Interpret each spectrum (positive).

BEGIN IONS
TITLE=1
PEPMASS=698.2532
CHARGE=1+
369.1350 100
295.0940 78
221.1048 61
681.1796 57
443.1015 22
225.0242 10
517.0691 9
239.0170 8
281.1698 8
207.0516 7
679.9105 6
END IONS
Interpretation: Likely siloxane background ion. A better scan would help confirm this. Estimated probability 0.93. Retention 23.2 min.

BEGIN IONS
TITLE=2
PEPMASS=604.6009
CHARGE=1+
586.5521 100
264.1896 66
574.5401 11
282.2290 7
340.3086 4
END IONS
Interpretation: Ion formula C40H78NO2+; adduct and structure open. A better scan would help confirm this. Much of the strong signal is not assigned to this ion. Retention 23.6 min.

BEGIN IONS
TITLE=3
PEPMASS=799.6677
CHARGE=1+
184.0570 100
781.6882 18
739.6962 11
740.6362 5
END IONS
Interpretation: Tentative composition C46H92N2O6P+. A better scan would help confirm this. Much of the strong signal is not assigned to this ion. Retention 23.2 min.

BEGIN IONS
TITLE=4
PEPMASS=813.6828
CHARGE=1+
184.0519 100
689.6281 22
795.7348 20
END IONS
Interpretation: Tentative composition C47H94N2O6P+. Class: Sphingolipids. Estimated probability 0.83. Retention 23.0 min.

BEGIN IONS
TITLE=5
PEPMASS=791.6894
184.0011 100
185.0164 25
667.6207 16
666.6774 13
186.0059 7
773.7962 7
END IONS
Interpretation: A weak lead: SM 40:0;O2, C45H93N2O6P, [M+H]+. What was isolated is the M+2 isotope of that ion. Estimated probability 0.62. Retention 23.7 min.

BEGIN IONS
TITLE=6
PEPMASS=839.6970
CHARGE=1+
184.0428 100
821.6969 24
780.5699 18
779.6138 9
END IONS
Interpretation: Probably SM 44:3;O2, C49H95N2O6P, as [M+H]+. A better scan would help confirm this. Estimated probability 0.74. Retention 23.4 min.

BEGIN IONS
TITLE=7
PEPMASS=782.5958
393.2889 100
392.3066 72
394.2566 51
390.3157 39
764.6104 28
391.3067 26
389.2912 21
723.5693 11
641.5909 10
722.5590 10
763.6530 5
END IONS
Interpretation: Tentative composition C45H83NO7P+. What was isolated is the M+2 isotope of that ion. Retention 22.8 min.

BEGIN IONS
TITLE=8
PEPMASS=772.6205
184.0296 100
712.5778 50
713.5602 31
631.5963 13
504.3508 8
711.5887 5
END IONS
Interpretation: Tentative composition C44H87NO7P+. Retention 23.0 min.

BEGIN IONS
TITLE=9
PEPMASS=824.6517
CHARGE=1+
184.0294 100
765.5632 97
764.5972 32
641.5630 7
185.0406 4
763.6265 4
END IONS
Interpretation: Tentative composition C48H91NO7P+. A better scan would help confirm this. Retention 22.9 min.

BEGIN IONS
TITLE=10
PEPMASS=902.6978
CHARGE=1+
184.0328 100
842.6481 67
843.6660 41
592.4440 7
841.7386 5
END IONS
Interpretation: Tentative composition C54H97NO7P+. A better scan would help confirm this. Retention 23.7 min.

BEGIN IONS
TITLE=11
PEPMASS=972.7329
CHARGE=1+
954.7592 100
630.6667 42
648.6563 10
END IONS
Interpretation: Tentative composition C54H102NO13+. A better scan would help confirm this. Much of the strong signal is not assigned to this ion. Retention 23.0 min.

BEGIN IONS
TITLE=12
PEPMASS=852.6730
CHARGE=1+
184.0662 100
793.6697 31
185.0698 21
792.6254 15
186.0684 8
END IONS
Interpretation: Tentative composition C50H93NO7P+. What was isolated is the M+2 isotope of that ion. Retention 23.0 min.

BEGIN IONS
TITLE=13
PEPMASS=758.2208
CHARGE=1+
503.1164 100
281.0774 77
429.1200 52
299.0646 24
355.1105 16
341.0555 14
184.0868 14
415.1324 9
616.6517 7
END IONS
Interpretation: Likely siloxane background ion. A better scan would help confirm this. Estimated probability 0.93. Retention 22.8 min.

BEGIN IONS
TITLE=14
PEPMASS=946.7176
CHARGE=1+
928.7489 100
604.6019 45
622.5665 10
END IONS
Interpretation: Ion formula C52H100NO13+; adduct and structure open. A better scan would help confirm this. Much of the strong signal is not assigned to this ion. Retention 23.1 min.

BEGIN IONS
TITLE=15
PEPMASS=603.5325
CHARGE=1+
265.1955 100 C20H25+
339.2335 46
529.4619 29 C35H61O3+ (C4H10O lost)
247.2630 27
321.1999 23
547.4852 10
585.5538 10
135.0191 9
149.0450 8
584.5659 8
511.4039 5
177.2274 4
151.0221 4
END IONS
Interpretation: C39H71O4+; most likely C39H72O5 as [M+H-H2O]+. No structure assigned. Class: Glycerolipids. A better scan would help confirm this. Estimated probability 0.90. Retention 23.4 min.

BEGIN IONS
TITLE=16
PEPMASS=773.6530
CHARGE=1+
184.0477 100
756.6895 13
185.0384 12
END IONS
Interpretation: Tentative composition C44H90N2O6P+. A better scan would help confirm this. Retention 22.9 min.

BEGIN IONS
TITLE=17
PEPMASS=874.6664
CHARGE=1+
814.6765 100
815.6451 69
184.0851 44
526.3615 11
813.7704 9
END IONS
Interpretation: Tentative composition C52H93NO7P+. A better scan would help confirm this. Retention 23.0 min.

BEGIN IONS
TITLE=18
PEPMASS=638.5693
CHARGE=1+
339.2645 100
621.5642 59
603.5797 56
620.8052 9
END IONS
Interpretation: Likely inorganic or metal-containing ion. Estimated probability 0.80. Retention 23.4 min.

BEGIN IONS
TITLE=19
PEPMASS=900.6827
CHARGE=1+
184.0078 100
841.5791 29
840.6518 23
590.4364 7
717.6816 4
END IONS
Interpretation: Tentative composition C54H95NO7P+. A better scan would help confirm this. Estimated probability 0.75. Retention 22.9 min.

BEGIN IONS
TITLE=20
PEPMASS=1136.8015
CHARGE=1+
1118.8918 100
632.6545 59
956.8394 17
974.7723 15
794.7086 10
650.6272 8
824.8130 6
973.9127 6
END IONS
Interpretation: Tentative composition C60H114NO18+. A better scan would help confirm this. Much of the strong signal is not assigned to this ion. Retention 23.8 min.

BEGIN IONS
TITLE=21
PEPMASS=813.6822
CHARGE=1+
184.0392 100 C11H6NO2+
795.6715 22 C47H92N2O5P+ (H2O lost)
753.6525 14 C46H90O5P+ (CH4N2O lost)
END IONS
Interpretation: Probably SM 42:2;O2, C47H93N2O6P, as [M+H]+. A better scan would help confirm this. Estimated probability 0.79. Retention 23.9 min.

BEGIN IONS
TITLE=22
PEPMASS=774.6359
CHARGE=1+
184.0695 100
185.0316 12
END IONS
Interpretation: Tentative composition C44H89NO7P+. Retention 23.0 min.

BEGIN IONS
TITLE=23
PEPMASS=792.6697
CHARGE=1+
612.5857 100 C42H76O2+•
264.2356 51
630.6022 27 C38H80NO5+ (C10H10O2 lost)
614.6002 14 C42H78O2+•
END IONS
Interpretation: Probably HexCer 42:2;O2, C48H91NO8, as [M+H-H2O]+. A better scan would help confirm this. Estimated probability 0.76. Retention 23.5 min.

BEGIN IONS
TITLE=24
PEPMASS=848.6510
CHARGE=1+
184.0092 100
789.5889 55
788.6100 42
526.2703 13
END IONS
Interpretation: Ion formula C50H91NO7P+; adduct and structure open. A better scan would help confirm this. Much of the strong signal is not assigned to this ion. Retention 22.8 min.

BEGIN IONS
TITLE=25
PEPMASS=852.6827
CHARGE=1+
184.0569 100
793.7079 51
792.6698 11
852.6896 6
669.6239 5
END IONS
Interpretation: Tentative composition C50H95NO7P+. A better scan would help confirm this. Retention 23.5 min.

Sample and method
Organism: Homo sapiens
MS platform: LTQ Velos ETD
Method: LC-MS/MS lipidomics positive mode
Material: blood plasma
Clinical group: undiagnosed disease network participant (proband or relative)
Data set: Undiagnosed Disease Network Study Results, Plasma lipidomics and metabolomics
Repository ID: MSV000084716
